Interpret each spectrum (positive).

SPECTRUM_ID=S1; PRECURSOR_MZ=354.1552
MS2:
[337.1299, 100];
[319.1184, 87] "C17H19O6+ loss of H2O + NH3";
[354.1554, 75] "precursor";
[319.1548, 62];
[336.1458, 55];
[301.1441, 44];
[273.1129, 44] "C16H17O4+ loss of CH7NO3";
[337.1660, 39];
[301.1077, 36] "C17H17O5+ loss of 2 H2O + NH3";
[291.1237, 36] "C16H19O5+ loss of CH5NO2";
[336.2625, 29];
[245.1174, 27] "C15H17O3+";
[336.1082, 27];
[318.1358, 25];
[273.1487, 23];
[227.1072, 22] "C15H15O2+";
[229.1227, 21] "C15H17O2+";
[255.1386, 21];
[290.1406, 20];
[255.1020, 19] "C16H15O3+ loss of CH9NO4";
[109.0650, 18] "C7H9O+";
[308.1504, 18] "C16H22NO5+ loss of CH2O2"
Interpretation: Ion formula C17H24NO7+; adduct and structure open. (p = 1.00). RT 4.3 min.

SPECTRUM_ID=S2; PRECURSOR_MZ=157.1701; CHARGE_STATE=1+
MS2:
[157.1701, 100] "precursor";
[75.0556, 17];
[101.1075, 10] "C5H13N2+ loss of C4H8";
[83.0857, 6] "C6H11+ loss of C3H10N2";
[100.1122, 3] "C6H14N+ loss of C3H7N";
[130.1592, 1] "C8H20N+ loss of HCN";
[97.0649, 1]
Interpretation: Ion formula probably C9H21N2+. (p = 0.84). RT 4.7 min.
Chance of each structure for C9H20N2 [M+H]+: N,N-dibutylmethanimidamide, CCCCN(C=N)CCCC, p=0.15; something else, p=0.85

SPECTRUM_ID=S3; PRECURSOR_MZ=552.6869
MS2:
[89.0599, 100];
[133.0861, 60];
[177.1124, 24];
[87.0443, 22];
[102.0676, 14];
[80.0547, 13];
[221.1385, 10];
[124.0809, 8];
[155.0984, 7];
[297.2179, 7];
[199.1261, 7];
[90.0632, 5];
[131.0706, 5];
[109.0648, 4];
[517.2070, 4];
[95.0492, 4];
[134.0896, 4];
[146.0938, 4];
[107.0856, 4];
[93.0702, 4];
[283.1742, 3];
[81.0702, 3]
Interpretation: Fragments with one fitting formula: 133.0861 C6H13O3+, 89.0599 C4H9O2+, 87.0443 C4H7O2+. Possible markers: 133.0861 (polyethylene glycol unit), 89.0599 (polyethylene glycol unit). RT 6.4 min.

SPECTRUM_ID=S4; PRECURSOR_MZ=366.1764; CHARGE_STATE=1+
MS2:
[101.0599, 100] "C5H9O2+";
[349.1650, 17];
[331.1544, 15];
[331.1913, 11];
[303.1598, 9];
[349.2024, 7];
[285.1492, 7];
[313.1441, 6];
[313.1808, 6];
[285.1854, 5];
[257.1544, 4];
[129.0184, 4];
[243.1381, 3];
[271.1336, 3];
[145.1013, 3];
[157.1015, 3];
[343.1124, 3];
[171.1169, 3];
[289.1440, 3];
[95.0857, 2];
[159.1170, 2];
[133.1014, 2]
Interpretation: Ion formula probably C15H28NO9+. (p = 0.67). RT 7.3 min.

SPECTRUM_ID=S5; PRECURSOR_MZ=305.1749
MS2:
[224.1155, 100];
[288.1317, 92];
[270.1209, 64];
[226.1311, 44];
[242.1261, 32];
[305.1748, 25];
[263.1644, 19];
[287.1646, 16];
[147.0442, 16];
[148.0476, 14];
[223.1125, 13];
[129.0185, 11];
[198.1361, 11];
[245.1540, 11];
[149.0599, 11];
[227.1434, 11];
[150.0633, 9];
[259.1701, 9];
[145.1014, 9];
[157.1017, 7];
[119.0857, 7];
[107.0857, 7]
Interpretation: Ion formula C18H25O4+; adduct and structure open. This scan alone may not settle the call. Much of the strong signal is not assigned to this ion. RT 7.4 min.

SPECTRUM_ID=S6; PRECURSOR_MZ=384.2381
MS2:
[192.1384, 100] "C12H18NO+";
[193.1416, 99];
[119.0492, 41] "C8H7O+";
[120.0525, 19];
[100.0757, 3]
Interpretation: Ion formula C20H34NO6+; adduct and structure open. This scan alone may not settle the call. (p = 0.96). RT 8.0 min.

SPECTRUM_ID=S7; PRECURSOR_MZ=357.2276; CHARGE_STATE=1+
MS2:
[109.1013, 100] "C8H13+";
[169.1225, 32] "C10H17O2+";
[137.0963, 21] "C9H13O+";
[153.0912, 15] "C9H13O2+";
[95.0856, 11] "C7H11+";
[125.0963, 10] "C8H13O+";
[81.0701, 8] "C6H9+";
[111.0441, 7] "C6H7O2+";
[322.1736, 6];
[115.0754, 5] "C6H11O2+";
[107.0857, 5] "C8H11+";
[119.0856, 5] "C9H11+";
[276.1679, 4];
[290.1477, 4];
[91.0583, 4];
[155.1070, 4];
[95.0491, 4];
[93.0701, 3];
[244.1421, 3];
[113.0963, 3];
[105.0700, 3];
[127.0755, 3]
Interpretation: Ion C19H33O6+, likely [M+H]+ of C19H32O6; structure open. (p = 0.85). RT 8.1 min.

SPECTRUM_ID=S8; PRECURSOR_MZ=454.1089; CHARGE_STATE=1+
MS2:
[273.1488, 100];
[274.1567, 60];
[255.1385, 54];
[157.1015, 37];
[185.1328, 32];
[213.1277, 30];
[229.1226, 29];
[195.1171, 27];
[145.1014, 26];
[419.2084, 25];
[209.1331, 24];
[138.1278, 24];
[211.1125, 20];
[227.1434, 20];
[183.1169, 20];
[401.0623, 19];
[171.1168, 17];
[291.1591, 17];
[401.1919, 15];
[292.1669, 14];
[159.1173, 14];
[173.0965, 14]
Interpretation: Fragments with one fitting formula: 171.1168 C13H15+, 159.1173 C12H15+, 157.1015 C12H13+, 145.1014 C11H13+, 138.1278 C9H16N+. RT 8.2 min.

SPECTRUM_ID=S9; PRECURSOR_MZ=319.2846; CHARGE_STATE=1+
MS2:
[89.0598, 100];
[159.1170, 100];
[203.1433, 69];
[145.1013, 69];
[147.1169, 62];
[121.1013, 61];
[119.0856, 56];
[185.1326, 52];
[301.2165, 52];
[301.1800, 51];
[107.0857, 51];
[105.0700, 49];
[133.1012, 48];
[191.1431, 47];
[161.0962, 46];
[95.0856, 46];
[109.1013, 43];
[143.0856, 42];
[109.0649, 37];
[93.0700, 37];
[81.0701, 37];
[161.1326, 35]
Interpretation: Ion formula C18H39O4+; adduct and structure open. This scan alone may not settle the call. RT 8.4 min.

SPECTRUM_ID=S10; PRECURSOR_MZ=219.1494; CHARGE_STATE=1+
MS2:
[219.1497, 100] "precursor";
[94.0652, 70] "C6H8N+";
[137.0711, 41] "C7H9N2O+ loss of C6H10";
[100.1121, 6] "C6H14N+";
[83.0857, 6] "C6H11+";
[173.1327, 4];
[145.1013, 4] "C11H13+ loss of C2H6N2O";
[159.1169, 4] "C12H15+ loss of CH4N2O";
[201.1275, 3];
[120.0445, 2];
[159.0806, 2];
[131.0856, 2];
[105.0700, 2];
[95.0493, 2]
Interpretation: Likely 1-cyclohexyl-3-phenylurea, O=C(Nc1ccccc1)NC1CCCCC1 (C13H18N2O, [M+H]+). Likely class: Benzene and substituted derivatives. (p = 0.77). RT 8.5 min.
Chance of each structure for C13H18N2O [M+H]+: 1-cyclohexyl-3-phenylurea, O=C(Nc1ccccc1)NC1CCCCC1, p=0.77; something else, p=0.23

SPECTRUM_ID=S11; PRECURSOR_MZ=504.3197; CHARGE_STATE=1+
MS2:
[407.3372, 100] "C22H47O6+ loss of H3NO3S";
[89.0598, 97] "C4H9O2+";
[133.0860, 57] "C6H13O3+";
[239.1491, 24] "C10H23O6+";
[85.1013, 15] "C6H13+";
[177.1123, 11] "C8H17O4+";
[257.2478, 8] "C16H33O2+";
[151.0967, 4] "C6H15O4+";
[97.1012, 4];
[301.2741, 3];
[195.1226, 3];
[111.1170, 3];
[424.3647, 3];
[107.0703, 2];
[213.2215, 2];
[221.1381, 2];
[107.0858, 2]
Interpretation: Likely C12-alkyl-5-ethoxy-sulfate, CCCCCCCCCCCCOCCOCCOCCOCCOCCOS(=O)(=O)O or a close isomer (C22H46O9S, [M+NH4]+). Likely class: Organic sulfuric acids and derivatives. (p = 0.74). RT 8.8 min.
Chance of each structure for C22H46O9S [M+NH4]+: C12-alkyl-5-ethoxy-sulfate, CCCCCCCCCCCCOCCOCCOCCOCCOCCOS(=O)(=O)O, p=0.74; something else, p=0.26

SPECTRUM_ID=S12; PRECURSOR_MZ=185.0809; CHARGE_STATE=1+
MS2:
[129.0183, 100] "C5H5O4+ loss of C4H8";
[84.9599, 22];
[117.9798, 21];
[116.9721, 16];
[114.9563, 13];
[162.0075, 8];
[115.9643, 8];
[132.9671, 7];
[102.9704, 7];
[161.9702, 7];
[157.1013, 6];
[87.0079, 6] "C3H3O3+ loss of C6H10O";
[107.0855, 6] "C8H11+ loss of CH2O4";
[143.0855, 5];
[143.9969, 5];
[125.0963, 4];
[120.9808, 4];
[93.0699, 4];
[111.0075, 3];
[114.0913, 3];
[83.0858, 3];
[81.0702, 3]
Interpretation: Ion C9H13O4+, likely [M+H]+ of C9H12O4; structure open. This scan alone may not settle the call. (p = 0.81). RT 8.8 min.

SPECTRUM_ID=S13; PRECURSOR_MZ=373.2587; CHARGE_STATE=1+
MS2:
[83.0857, 100] "C6H11+";
[101.0962, 83] "C6H13O+";
[155.0705, 19] "C8H11O3+";
[81.0701, 11] "C6H9+";
[109.0648, 5] "C7H9O+";
[355.1916, 5];
[255.1592, 5] "C14H23O4+";
[127.0756, 5] "C7H11O2+";
[270.2431, 4];
[174.1363, 3];
[93.0699, 3];
[119.0858, 3];
[107.0855, 3];
[95.0854, 3];
[313.1808, 3];
[133.1014, 3];
[95.0493, 2];
[159.1169, 2];
[105.0701, 2];
[121.1011, 2];
[109.1017, 2];
[145.1008, 2]
Interpretation: [M+H]+ of C20H36O6; a weak lead is bis(6-hydroxyhexyl) cyclohexane-1,2-dicarboxylate, O=C(OCCCCCCO)C1CCCCC1C(=O)OCCCCCCO or something close to it. (p = 0.52). RT 9.0 min.
Chance of each structure for C20H36O6 [M+H]+: bis(6-hydroxyhexyl) cyclohexane-1,2-dicarboxylate, O=C(OCCCCCCO)C1CCCCC1C(=O)OCCCCCCO, p=0.43; something else, p=0.57

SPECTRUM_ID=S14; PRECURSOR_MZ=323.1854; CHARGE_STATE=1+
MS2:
[129.0183, 100] "C5H5O4+";
[273.1490, 68] "C17H21O3+ loss of CH6O2";
[186.0844, 58];
[227.1434, 58] "C16H19O+ loss of C2H8O4";
[107.0856, 52] "C8H11+";
[245.1539, 51] "C16H21O2+ loss of C2H6O3";
[130.0218, 49];
[255.1382, 46] "C17H19O2+ loss of CH8O3";
[185.1326, 44] "C14H17+";
[259.1699, 43] "C17H23O2+ loss of CH2O2 + H2O";
[199.1482, 39] "C15H19+";
[185.0809, 39] "C9H13O4+";
[305.1752, 38] "C18H25O4+ loss of H2O";
[306.1786, 29];
[109.1013, 27] "C8H13+";
[119.0857, 27] "C9H11+";
[145.1014, 25] "C11H13+";
[157.1013, 24] "C12H13+";
[217.1590, 22] "C15H21O+";
[121.1014, 21] "C9H13+";
[143.0857, 21] "C11H11+";
[287.1645, 21] "C18H23O3+ loss of 2 H2O"
Interpretation: Ion C18H27O5+, likely [M+H]+ of C18H26O5; structure open. (p = 0.84). RT 9.1 min.

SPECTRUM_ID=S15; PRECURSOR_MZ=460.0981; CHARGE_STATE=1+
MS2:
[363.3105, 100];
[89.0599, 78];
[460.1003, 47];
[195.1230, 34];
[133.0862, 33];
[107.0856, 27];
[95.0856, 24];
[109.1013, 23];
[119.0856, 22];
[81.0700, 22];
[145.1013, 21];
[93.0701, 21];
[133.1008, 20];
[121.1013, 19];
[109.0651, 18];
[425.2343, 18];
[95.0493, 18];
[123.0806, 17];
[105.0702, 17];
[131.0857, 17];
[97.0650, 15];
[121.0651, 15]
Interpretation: Fragments with one fitting formula: 145.1013 C11H13+, 133.0862 C6H13O3+, 131.0857 C10H11+, 123.0806 C8H11O+, 121.1013 C9H13+, 121.0651 C8H9O+, 119.0856 C9H11+, 109.1013 C8H13+, 109.0651 C7H9O+, 107.0856 C8H11+, 105.0702 C8H9+, 97.0650 C6H9O+, 95.0856 C7H11+, 95.0493 C6H7O+, 93.0701 C7H9+, 89.0599 C4H9O2+, 81.0700 C6H9+. Possible markers: 133.0862 (polyethylene glycol unit), 89.0599 (polyethylene glycol unit). RT 9.5 min.

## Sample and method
Source given for the study: environmental samples
MS platform: Q Exactive
Study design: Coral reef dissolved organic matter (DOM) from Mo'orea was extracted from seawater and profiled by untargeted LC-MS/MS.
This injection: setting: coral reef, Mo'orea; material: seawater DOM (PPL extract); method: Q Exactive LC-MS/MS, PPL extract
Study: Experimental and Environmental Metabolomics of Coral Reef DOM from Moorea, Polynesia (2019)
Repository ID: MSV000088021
